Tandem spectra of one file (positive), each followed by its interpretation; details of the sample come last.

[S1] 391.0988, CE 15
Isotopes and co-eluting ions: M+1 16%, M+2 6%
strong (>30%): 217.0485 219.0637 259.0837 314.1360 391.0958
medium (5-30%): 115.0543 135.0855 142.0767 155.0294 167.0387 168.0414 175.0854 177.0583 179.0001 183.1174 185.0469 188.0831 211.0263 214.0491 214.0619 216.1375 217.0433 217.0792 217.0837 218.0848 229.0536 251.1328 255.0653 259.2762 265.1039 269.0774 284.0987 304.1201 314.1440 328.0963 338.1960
Tentative composition C17H20NaO9+. This scan alone may not settle the call. RT = 151 s

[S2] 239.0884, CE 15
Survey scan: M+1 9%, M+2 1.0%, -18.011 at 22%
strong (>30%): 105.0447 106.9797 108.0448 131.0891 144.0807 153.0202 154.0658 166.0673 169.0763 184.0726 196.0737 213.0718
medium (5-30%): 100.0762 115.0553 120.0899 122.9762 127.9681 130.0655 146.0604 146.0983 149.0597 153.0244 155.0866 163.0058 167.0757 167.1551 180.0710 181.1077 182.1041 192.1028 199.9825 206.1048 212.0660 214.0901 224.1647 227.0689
Small ions: 155.0866 C12H11+, 144.0807 C10H10N+, 115.0553 C9H7+. RT = 154 s

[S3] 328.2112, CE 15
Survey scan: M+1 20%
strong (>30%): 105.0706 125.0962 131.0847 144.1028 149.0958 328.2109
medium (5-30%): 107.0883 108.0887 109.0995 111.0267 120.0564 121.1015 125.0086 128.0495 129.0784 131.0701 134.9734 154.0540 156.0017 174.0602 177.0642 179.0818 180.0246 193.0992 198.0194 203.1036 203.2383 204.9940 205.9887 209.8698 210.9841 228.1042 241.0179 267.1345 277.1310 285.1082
Tentative composition C17H30NO5+. This spectrum alone may not be enough to confirm it. Much of the strong signal is not assigned to this ion. RT = 155 s

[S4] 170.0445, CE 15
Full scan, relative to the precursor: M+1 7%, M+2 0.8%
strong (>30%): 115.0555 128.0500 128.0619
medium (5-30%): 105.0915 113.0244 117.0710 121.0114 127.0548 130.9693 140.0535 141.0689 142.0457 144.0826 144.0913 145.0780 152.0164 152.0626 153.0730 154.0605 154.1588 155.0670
Tentative composition C7H8NO4+. This scan alone may not settle the call. Much of the strong signal is not assigned to this ion. RT = 155 s

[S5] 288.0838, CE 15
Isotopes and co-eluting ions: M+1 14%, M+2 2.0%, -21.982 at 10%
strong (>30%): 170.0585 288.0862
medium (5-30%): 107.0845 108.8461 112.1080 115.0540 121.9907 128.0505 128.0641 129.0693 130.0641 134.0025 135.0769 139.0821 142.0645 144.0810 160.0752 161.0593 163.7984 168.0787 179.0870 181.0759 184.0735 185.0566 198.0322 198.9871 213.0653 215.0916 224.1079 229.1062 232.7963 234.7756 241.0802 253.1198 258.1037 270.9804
Small ions: 144.0810 C10H10N+, 128.0505 C9H6N+. RT = 157 s

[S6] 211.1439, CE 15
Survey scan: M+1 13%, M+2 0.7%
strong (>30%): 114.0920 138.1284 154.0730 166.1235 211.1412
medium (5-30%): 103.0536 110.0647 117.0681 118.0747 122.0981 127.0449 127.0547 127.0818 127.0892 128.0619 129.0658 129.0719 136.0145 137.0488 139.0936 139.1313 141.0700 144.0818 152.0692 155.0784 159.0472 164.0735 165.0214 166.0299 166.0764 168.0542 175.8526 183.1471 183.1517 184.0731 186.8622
[M+H]+ of C11H18N2O2; a weak lead is Cyclo(proline-leucine), CC(C)CC1NC(=O)C2CCCN2C1=O or something close to it. RT = 158 s

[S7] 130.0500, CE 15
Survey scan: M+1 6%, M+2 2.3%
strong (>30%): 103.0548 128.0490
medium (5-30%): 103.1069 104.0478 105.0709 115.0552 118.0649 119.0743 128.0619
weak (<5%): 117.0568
Tentative composition C5H8NO3+. This scan alone may not settle the call. RT = 159 s

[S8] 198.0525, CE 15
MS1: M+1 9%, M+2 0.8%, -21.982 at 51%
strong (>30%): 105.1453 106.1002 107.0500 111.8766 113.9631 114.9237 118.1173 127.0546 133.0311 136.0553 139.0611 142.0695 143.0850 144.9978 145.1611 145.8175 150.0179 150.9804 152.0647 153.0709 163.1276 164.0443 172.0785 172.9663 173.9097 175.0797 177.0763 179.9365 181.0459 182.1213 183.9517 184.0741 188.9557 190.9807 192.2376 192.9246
Small ions: 127.0546 C10H7+. RT = 161 s

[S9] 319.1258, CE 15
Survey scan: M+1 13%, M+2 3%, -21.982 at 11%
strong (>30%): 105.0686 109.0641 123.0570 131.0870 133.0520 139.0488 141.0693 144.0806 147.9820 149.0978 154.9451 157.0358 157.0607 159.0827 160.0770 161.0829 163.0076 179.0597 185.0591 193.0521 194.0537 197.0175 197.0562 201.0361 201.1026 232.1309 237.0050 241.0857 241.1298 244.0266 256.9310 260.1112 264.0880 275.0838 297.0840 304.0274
Ion C14H20N2NaO5+, likely [M+Na]+ of C14H20N2O5; structure open. This scan alone may not settle the call. Estimated probability 0.88. RT = 162 s.
Peaks: m/z 109.0641 C7H9O+ | m/z 131.0870 C10H11+ | m/z 139.0488 C4H8N2NaO2+ | m/z 141.0693 C11H9+ | m/z 144.0806 C10H10N+ | m/z 157.0607 C6H9N2O3+ | m/z 160.0770 C10H10NO+ | m/z 179.0597 C12H7N2+ | m/z 197.0175 C5H6N2NaO5+ | m/z 201.1026 C12H13N2O+ | m/z 232.1309 C12H19NNaO2+ | m/z 241.0857 C13H14NaO3+ | m/z 241.1298 C13H18N2NaO+ | m/z 264.0880 C13H14NO5+

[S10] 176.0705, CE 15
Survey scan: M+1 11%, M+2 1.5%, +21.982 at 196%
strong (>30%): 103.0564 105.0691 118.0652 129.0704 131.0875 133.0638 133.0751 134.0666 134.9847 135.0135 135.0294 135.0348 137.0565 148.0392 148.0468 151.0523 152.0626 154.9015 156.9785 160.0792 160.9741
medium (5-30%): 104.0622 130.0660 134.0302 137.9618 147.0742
Tentative composition C10H10NO2+. Much of the strong signal is not assigned to this ion. RT = 164 s

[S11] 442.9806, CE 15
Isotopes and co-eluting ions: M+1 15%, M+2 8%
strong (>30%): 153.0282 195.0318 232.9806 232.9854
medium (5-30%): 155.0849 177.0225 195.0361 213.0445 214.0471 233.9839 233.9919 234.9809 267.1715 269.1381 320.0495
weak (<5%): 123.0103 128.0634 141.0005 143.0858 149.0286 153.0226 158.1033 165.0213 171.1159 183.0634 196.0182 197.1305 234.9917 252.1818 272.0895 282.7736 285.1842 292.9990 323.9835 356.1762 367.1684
Reads as inorganic or metal-containing ion. This scan alone may not settle the call. Estimated probability 0.78. RT = 166 s

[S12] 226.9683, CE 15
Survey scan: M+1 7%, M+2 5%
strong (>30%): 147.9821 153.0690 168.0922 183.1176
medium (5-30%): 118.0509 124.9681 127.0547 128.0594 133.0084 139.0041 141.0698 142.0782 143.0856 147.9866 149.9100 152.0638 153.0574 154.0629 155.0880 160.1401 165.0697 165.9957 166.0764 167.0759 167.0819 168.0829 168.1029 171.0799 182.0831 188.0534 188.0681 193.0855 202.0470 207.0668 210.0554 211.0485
Unassigned. RT = 167 s

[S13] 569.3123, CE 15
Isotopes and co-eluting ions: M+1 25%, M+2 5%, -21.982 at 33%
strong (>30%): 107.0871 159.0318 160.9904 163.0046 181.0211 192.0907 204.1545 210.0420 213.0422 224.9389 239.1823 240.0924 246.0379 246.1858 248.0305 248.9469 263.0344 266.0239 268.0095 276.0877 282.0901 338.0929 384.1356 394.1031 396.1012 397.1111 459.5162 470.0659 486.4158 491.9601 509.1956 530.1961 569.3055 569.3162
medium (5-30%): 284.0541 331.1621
Tentative composition C24H50NaO13+. Another ion of the same compound would help confirm this. Much of the strong signal is not assigned to this ion. RT = 168 s

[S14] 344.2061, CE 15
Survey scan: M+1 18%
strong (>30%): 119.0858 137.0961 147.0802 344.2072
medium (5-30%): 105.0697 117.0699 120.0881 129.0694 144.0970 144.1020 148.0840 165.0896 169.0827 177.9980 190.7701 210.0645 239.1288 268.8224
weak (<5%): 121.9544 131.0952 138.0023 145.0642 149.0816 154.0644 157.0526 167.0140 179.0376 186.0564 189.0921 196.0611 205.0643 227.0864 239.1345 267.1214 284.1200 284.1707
Ion C17H30NO6+, likely [M+H]+ of C17H29NO6; structure open. Estimated probability 0.75. RT = 170 s.
Peaks: m/z 105.0697 C8H9+ | m/z 117.0699 C9H9+ | m/z 119.0858 C9H11+ | m/z 129.0694 C10H9+ | m/z 137.0961 C9H13O+ | m/z 144.1020 C7H14NO2+ | m/z 145.0642 C10H9O+ | m/z 147.0802 C10H11O+ | m/z 149.0816 C6H13O4+ | m/z 154.0644 C11H8N+ | m/z 186.0564 C11H8NO2+ | m/z 239.1288 C13H19O4+ | m/z 267.1214 C14H19O5+ | m/z 344.2072 C17H30NO6+ (precursor)

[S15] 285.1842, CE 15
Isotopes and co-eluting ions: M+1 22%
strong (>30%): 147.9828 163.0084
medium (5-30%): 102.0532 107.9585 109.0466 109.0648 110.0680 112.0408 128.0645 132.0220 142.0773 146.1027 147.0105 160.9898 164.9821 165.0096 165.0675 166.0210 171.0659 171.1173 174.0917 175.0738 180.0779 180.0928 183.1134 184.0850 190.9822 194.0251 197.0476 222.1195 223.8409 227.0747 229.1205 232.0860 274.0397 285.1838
Ion formula C19H25O2+; adduct and structure open. This scan alone may not settle the call. Much of the strong signal is not assigned to this ion. RT = 171 s

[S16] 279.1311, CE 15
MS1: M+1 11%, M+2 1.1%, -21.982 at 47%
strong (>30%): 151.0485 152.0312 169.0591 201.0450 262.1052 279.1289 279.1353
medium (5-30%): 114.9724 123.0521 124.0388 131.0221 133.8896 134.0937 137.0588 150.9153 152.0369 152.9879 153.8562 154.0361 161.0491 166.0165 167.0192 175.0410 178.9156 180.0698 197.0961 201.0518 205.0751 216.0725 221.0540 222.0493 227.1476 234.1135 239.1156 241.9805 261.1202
Tentative composition C12H20N2NaO4+. Estimated probability 0.57. RT = 174 s.
Peaks: m/z 123.0521 C4H8N2NaO+ | m/z 124.0388 C6H6NO2+ | m/z 131.0221 C5H4N2NaO+ | m/z 134.0937 C7H13NNa+ | m/z 151.0485 C5H8N2NaO2+ | m/z 152.0312 C5H7NNaO3+ | m/z 169.0591 C5H10N2NaO3+ | m/z 221.0540 C8H10N2NaO4+ | m/z 261.1202 C12H18N2NaO3+ | m/z 262.1052 C12H17NNaO4+ | m/z 279.1289 C12H20N2NaO4+ (precursor)

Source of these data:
Acquired on: Waters SYNAPT G2-S
